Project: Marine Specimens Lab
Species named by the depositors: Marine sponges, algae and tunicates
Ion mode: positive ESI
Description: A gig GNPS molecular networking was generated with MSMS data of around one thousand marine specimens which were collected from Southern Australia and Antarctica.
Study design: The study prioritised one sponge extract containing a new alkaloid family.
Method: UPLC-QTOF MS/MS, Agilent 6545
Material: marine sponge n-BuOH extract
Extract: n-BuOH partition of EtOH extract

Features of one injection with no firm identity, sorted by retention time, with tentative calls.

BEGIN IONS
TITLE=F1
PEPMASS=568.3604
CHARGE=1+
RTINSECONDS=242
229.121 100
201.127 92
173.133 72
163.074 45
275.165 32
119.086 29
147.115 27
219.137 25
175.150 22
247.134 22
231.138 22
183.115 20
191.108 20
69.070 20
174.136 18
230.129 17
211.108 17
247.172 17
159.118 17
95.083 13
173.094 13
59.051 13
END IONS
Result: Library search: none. Ranked ion formulas (unconfirmed): C27H55NO9P+ (93% of fragment height). Fragments with one fitting formula: 173.133 C13H17+, 119.086 C9H11+, 69.070 C5H9+, 59.051 C3H7O+.

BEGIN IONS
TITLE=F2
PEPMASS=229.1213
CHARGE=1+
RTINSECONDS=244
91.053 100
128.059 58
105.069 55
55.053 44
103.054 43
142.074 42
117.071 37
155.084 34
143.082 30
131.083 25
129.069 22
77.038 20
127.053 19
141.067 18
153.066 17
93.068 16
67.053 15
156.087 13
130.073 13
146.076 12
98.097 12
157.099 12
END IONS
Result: Ion formula probably C15H17O2+. Some main peaks are unassigned, so the spectrum may be mixed.

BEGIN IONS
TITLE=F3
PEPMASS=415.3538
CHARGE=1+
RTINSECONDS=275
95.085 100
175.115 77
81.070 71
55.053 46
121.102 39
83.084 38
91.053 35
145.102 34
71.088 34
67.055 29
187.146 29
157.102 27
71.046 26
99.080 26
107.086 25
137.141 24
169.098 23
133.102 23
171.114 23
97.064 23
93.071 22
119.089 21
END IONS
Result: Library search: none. Formula: undetermined. Fragments with one fitting formula: 133.102 C10H13+, 121.102 C9H13+, 107.086 C8H11+, 93.071 C7H9+, 83.084 C6H11+, 81.070 C6H9+, 67.055 C5H7+, 55.053 C4H7+.

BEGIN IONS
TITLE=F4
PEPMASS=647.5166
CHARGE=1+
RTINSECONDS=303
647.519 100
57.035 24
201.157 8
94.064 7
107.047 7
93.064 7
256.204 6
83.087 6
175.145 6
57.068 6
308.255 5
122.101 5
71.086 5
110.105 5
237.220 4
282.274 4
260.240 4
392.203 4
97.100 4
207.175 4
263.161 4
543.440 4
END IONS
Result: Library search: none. Formula: undetermined. Fragments with one fitting formula: 97.100 C7H13+, 71.086 C5H11+, 57.035 C3H5O+.

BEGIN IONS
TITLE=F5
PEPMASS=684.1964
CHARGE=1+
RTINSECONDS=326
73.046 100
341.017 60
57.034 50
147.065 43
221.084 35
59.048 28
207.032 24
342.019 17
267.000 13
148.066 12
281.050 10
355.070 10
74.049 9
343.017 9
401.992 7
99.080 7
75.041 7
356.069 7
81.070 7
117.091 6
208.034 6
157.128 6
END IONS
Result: Reads as siloxane background ion. (p = 0.95)

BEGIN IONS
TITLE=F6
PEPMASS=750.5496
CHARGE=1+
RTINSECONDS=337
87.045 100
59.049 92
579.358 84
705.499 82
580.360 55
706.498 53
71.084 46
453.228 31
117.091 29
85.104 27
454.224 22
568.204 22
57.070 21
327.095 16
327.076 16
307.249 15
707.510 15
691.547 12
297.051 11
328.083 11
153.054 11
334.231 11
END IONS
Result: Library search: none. Formula: undetermined. Fragments with one fitting formula: 87.045 C4H7O2+, 71.084 C5H11+, 59.049 C3H7O+, 57.070 C4H9+.

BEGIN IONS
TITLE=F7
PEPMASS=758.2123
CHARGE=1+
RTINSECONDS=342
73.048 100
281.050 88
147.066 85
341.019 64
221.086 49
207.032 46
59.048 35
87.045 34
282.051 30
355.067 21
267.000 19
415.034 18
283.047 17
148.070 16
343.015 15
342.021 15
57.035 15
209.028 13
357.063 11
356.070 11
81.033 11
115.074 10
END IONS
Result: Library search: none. Formula: undetermined. Fragments with one fitting formula: 87.045 C4H7O2+, 59.048 C3H7O+, 57.035 C3H5O+.

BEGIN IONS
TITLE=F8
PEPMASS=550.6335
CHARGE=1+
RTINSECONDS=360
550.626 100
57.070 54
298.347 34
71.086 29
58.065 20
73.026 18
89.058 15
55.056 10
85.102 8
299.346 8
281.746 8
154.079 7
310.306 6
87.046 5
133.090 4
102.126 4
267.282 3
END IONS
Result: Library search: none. Formula: undetermined. Fragments with one fitting formula: 85.102 C6H13+, 71.086 C5H11+, 58.065 C3H8N+, 57.070 C4H9+, 55.056 C4H7+.
